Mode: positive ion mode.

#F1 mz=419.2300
189.1640; 100% "C14H21+"
207.1747; 87% "C14H23O+"
109.1013; 57% "C8H13+"
95.0857; 40% "C7H11+"
97.1013; 38% "C7H13+"
133.1014; 38% "C10H13+"
225.1858; 34% "C14H25O2+"
147.1171; 33% "C11H15+"
81.0701; 30% "C6H9+"
119.0856; 28% "C9H11+"
123.1169; 28% "C9H15+"
69.0703; 27% "C5H9+"
107.0856; 26% "C8H11+"
83.0857; 26% "C6H11+"
Annotation: Ion C20H35O9+, likely [M+H]+ of C20H34O9; structure open. tR 3.0 min.

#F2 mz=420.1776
130.0500; 100% "C5H8NO3+"
109.0285; 68% "C6H5O2+"
255.0977; 27% "C11H15N2O5+"
84.0446; 26% "C4H6NO+"
238.0711; 24% "C11H12NO5+"
120.0809; 21% "C8H10N+"
126.0551; 19% "C6H8NO2+"
166.0865; 12% "C9H12NO2+"
129.0659; 9% "C5H9N2O2+"
237.0872; 8% "C11H13N2O4+"
81.0337; 7% "C5H5O+"
147.0766; 6% "C5H11N2O3+"
209.0935; 4% "C10H13N2O3+"
101.0710; 3%
Annotation: Tentative composition C20H26N3O7+. tR 0.7 min.

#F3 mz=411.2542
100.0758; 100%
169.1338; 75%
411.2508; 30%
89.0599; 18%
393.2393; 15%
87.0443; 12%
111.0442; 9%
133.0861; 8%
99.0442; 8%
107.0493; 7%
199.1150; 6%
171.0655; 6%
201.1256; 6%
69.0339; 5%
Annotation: By mass alone: 107.0493 C7H7O+, 99.0442 C5H7O2+, 89.0599 C4H9O2+, 87.0443 C4H7O2+, 69.0339 C4H5O+. Commonly read as 89.0599 (polyethylene glycol unit), though other structures fit. tR 1.9 min.

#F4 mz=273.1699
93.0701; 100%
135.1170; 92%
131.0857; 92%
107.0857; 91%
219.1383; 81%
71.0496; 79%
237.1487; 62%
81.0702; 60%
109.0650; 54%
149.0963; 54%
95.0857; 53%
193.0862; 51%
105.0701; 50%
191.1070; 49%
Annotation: Losses from the precursor: 2 H2O to 237.1487, 3 H2O to 219.1383. By mass alone: 135.1170 C10H15+, 107.0857 C8H11+, 95.0857 C7H11+, 93.0701 C7H9+, 81.0702 C6H9+, 71.0496 C4H7O+. tR 2.2 min.

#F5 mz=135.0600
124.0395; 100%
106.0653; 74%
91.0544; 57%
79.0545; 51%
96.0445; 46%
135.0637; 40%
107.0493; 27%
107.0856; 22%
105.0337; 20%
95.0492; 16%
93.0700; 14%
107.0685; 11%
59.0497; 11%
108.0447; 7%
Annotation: By mass alone: 59.0497 C3H7O+. tR 0.7 min.

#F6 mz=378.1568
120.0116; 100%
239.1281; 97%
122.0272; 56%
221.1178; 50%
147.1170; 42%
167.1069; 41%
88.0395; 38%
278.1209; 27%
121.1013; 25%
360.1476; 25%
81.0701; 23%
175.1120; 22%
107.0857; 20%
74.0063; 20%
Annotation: Losses from the precursor: H2O to 360.1476. By mass alone: 147.1170 C11H15+, 121.1013 C9H13+, 107.0857 C8H11+, 88.0395 C3H6NO2+, 81.0701 C6H9+. Tentative formulas, best first: C16H28NO7S+, score 0.47. tR 2.2 min.

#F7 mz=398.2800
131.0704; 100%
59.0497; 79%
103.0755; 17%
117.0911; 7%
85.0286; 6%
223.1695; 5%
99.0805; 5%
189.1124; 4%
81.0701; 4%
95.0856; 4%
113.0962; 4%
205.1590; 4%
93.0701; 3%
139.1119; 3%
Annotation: By mass alone: 85.0286 C4H5O2+, 59.0497 C3H7O+. tR 3.3 min.

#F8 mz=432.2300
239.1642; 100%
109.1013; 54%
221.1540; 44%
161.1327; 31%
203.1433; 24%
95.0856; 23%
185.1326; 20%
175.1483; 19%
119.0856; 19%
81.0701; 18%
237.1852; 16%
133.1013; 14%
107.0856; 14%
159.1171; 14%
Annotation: By mass alone: 161.1327 C12H17+, 159.1171 C12H15+, 133.1013 C10H13+, 119.0856 C9H11+, 109.1013 C8H13+, 107.0856 C8H11+, 95.0856 C7H11+, 81.0701 C6H9+. Tentative formulas, best first: C24H35NO4P+, score 0.22. tR 3.5 min.

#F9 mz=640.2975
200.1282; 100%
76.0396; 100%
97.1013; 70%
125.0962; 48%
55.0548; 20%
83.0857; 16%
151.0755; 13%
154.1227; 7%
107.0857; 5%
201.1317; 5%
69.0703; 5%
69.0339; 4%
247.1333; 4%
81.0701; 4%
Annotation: Tentative formulas, best first: C31H46NO13+, score 0.67. Under C31H46NO13+: main product ions: 247.1333 C15H19O3+, 200.1282 C10H18NO3+, 154.1227 C9H16NO+, 151.0755 C9H11O2+, 125.0962 C8H13O+, 107.0857 C8H11+, 97.1013 C7H13+, 83.0857 C6H11+, 69.0703 C5H9+, 69.0339 C4H5O+, 55.0548 C4H7+. tR 3.0 min.

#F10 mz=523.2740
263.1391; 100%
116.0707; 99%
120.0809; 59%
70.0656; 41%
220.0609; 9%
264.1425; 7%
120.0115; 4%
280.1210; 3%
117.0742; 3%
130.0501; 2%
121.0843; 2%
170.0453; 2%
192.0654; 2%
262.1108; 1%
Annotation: By mass alone: 120.0809 C8H10N+, 116.0707 C5H10NO2+, 70.0656 C4H8N+. Commonly read as 120.0809 (phenylalanine immonium), 70.0656 (proline immonium), though other structures fit. tR 2.0 min.

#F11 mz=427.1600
251.1275; 100% "C14H19O4+"
191.1068; 92% "C12H15O2+"
233.1174; 28% "C14H17O3+"
163.1119; 10% "C11H15O+"
165.0912; 9% "C10H13O2+"
81.0701; 6% "C6H9+"
252.1311; 5%
135.0804; 5% "C9H11O+"
85.0286; 5% "C4H5O2+"
192.1101; 4%
95.0856; 4%
155.0705; 3%
93.0700; 3%
133.1012; 3%
Annotation: Ion C20H27O10+, likely [M+H]+ of C20H26O10; structure open. Likely class: Organooxygen compounds. tR 3.4 min.

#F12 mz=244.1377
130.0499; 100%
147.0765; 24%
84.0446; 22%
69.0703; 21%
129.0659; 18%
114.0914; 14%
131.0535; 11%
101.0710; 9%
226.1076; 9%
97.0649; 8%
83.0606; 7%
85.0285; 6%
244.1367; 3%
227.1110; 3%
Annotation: Tentative composition C11H19N2O4+. What was isolated is the M+1 isotope of that ion. tR 1.5 min.

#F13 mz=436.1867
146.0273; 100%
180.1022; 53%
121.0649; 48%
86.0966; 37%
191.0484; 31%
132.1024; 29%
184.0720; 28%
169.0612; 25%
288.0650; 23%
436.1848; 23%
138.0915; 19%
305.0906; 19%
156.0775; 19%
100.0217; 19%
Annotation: By mass alone: 132.1024 C6H14NO2+, 86.0966 C5H12N+. Tentative formulas, best first: C17H31N3O8P+, score 0.11. tR 0.9 min.

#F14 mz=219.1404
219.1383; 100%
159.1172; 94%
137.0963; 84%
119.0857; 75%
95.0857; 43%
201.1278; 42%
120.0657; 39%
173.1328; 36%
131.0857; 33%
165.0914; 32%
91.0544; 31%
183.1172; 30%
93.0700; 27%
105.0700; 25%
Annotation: Not annotated. tR 2.3 min.

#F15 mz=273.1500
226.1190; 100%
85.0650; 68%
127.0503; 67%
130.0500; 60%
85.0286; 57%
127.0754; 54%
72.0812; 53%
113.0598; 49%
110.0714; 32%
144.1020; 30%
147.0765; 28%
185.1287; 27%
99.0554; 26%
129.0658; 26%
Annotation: By mass alone: 85.0650 C5H9O+, 85.0286 C4H5O2+, 72.0812 C4H10N+. tR 0.8 min.

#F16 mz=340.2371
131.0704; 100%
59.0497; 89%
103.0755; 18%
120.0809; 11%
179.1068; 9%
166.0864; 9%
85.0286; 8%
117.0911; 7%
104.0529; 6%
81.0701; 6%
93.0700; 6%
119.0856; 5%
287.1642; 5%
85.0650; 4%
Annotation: By mass alone: 120.0809 C8H10N+, 119.0856 C9H11+, 93.0700 C7H9+, 85.0286 C4H5O2+, 81.0701 C6H9+, 59.0497 C3H7O+. tR 2.9 min.

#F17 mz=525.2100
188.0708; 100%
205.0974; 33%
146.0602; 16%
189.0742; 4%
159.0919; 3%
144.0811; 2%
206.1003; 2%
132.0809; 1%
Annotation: Unknown. tR 1.3 min.

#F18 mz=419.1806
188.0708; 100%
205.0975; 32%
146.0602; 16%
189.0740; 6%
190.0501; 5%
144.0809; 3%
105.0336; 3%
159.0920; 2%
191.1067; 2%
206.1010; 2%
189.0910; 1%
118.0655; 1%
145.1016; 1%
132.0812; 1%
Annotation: No confident match or formula. tR 1.4 min.

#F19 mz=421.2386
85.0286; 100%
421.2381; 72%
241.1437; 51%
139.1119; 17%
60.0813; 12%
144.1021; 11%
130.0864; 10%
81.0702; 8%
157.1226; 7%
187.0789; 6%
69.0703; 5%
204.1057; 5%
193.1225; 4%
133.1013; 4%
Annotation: By mass alone: 157.1226 C9H17O2+, 85.0286 C4H5O2+, 81.0702 C6H9+, 69.0703 C5H9+, 60.0813 C3H10N+. Commonly read as 85.0286 (the acylcarnitine marker), though other structures fit. tR 2.2 min.

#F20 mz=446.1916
130.0499; 100% "C5H8NO3+"
107.0492; 23% "C7H7O+"
281.1129; 23% "C13H17N2O5+"
129.0659; 22% "C5H9N2O2+"
147.0765; 19% "C5H11N2O3+"
152.0707; 15% "C8H10NO2+"
127.0390; 14% "C6H7O3+"
84.0445; 10% "C4H6NO+"
120.0809; 8% "C8H10N+"
264.0862; 7% "C13H14NO5+"
166.0863; 5% "C9H12NO2+"
263.1025; 5% "C13H15N2O4+"
101.0710; 5% "C4H9N2O+"
83.0606; 4% "C4H7N2+"
Annotation: Tentative composition C22H28N3O7+. tR 0.7 min.

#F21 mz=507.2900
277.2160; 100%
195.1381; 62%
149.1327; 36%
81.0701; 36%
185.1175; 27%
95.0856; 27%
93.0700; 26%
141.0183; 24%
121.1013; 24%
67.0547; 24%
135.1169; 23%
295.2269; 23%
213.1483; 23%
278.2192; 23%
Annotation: By mass alone: 149.1327 C11H17+, 135.1169 C10H15+, 121.1013 C9H13+, 95.0856 C7H11+, 93.0700 C7H9+, 81.0701 C6H9+, 67.0547 C5H7+. Tentative formulas, best first: C23H43N2O10+, score 0.15. tR 3.5 min.

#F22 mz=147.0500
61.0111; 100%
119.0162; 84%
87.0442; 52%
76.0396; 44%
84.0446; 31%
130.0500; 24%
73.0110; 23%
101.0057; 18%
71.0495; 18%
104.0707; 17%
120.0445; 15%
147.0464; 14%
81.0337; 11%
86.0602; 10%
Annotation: By mass alone: 76.0396 C2H6NO2+. tR 0.5 min.

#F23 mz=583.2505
188.0708; 100% "C11H10NO2+"
205.0975; 37% "C11H13N2O2+"
146.0603; 15% "C9H8NO+"
189.0743; 9%
206.1008; 3%
144.0812; 2%
159.0920; 2%
130.0500; 1%
105.0341; 1%
132.0809; 1%
120.0812; 1%
147.0640; 1%
Annotation: Tentative composition C28H35N6O8+. Another ion of the same compound would help confirm this. tR 1.4 min.

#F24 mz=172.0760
172.0761; 100% "C11H10NO+ precursor"
130.0653; 72% "C9H8N+"
69.0703; 12%
97.0649; 6%
55.0184; 5% "C3H3O+"
135.1169; 5%
86.0967; 3%
107.0857; 3%
81.0702; 3%
83.0858; 3%
116.0577; 3%
93.0700; 3%
55.0548; 3%
153.1277; 3%
Annotation: Ion C11H10NO+, likely [M+H]+ of C11H9NO; structure open. tR 2.6 min.
Structure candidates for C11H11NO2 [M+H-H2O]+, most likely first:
  Indole-3-propionic acid, O=C(O)CCc1c[nH]c2ccccc12, p=0.11
  other, p=0.89

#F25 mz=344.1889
81.0701; 100% "C6H9+"
123.1169; 93% "C9H15+"
223.1696; 76% "C14H23O2+"
95.0856; 62% "C7H11+"
163.1483; 53% "C12H19+"
121.1013; 52% "C9H13+"
67.0546; 50% "C5H7+"
205.1589; 50% "C14H21O+"
109.1013; 49% "C8H13+"
93.0700; 47% "C7H9+"
141.1275; 47% "C9H17O+"
107.0856; 43% "C8H11+"
187.1483; 42% "C14H19+"
122.0271; 40% "C3H8NO2S+"
Annotation: Tentative composition C17H30NO4S+. tR 3.4 min.

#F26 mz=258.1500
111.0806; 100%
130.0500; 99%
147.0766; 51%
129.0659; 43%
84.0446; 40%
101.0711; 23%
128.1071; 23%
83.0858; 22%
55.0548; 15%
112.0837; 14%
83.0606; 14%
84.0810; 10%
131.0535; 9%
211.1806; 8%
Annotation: Tentative composition C16H20NO2+. This scan alone may not settle the call. Much of the strong signal is not assigned to this ion. tR 1.3 min.

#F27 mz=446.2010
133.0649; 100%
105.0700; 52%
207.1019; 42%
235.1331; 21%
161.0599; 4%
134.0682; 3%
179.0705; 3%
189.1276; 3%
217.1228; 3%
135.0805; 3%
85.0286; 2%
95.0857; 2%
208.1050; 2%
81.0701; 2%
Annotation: Tentative formulas, best first: C20H32NO10+, score 0.52. If right, neutral C20H28O10, [M+NH4]+. Under C20H32NO10+: main product ions: 235.1331 C14H19O3+, 207.1019 C12H15O3+, 161.0599 C10H9O2+, 133.0649 C9H9O+, 105.0700 C8H9+. tR 3.4 min.

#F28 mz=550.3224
238.1803; 100% "C14H24NO2+"
62.0605; 88% "C2H8NO+"
320.2583; 49% "C20H34NO2+"
338.2688; 28% "C20H36NO3+"
256.1907; 27% "C14H26NO3+"
356.2800; 11% "C20H38NO4+"
226.1804; 9% "C13H24NO2+"
259.2055; 9% "C18H27O+"
81.0701; 6% "C6H9+"
239.1635; 5% "C14H23O3+"
175.1483; 5% "C13H19+"
216.1597; 5% "C11H22NO3+"
239.1838; 5%
241.1952; 5% "C18H25+"
Annotation: Ion C26H48NO11+, likely [M+H]+ of C26H47NO11; structure open. tR 3.0 min.

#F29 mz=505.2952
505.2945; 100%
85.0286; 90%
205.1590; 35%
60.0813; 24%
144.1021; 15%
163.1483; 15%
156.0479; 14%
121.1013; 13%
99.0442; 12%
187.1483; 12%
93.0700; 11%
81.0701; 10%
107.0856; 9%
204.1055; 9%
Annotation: By mass alone: 163.1483 C12H19+, 121.1013 C9H13+, 107.0856 C8H11+, 93.0700 C7H9+, 85.0286 C4H5O2+, 81.0701 C6H9+, 60.0813 C3H10N+. Commonly read as 85.0286 (the acylcarnitine marker), though other structures fit. Tentative formulas, best first: C24H45N2O7S+, score 0.10. tR 2.6 min.

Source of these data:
Organism: Homo sapiens
Acquired on: Q Exactive
This injection: clinical group: healthy; method: C18 positive ESI, Q Exactive; extract: methanol; material: urine
Study: Amerindians UrbanizationGradient
Repository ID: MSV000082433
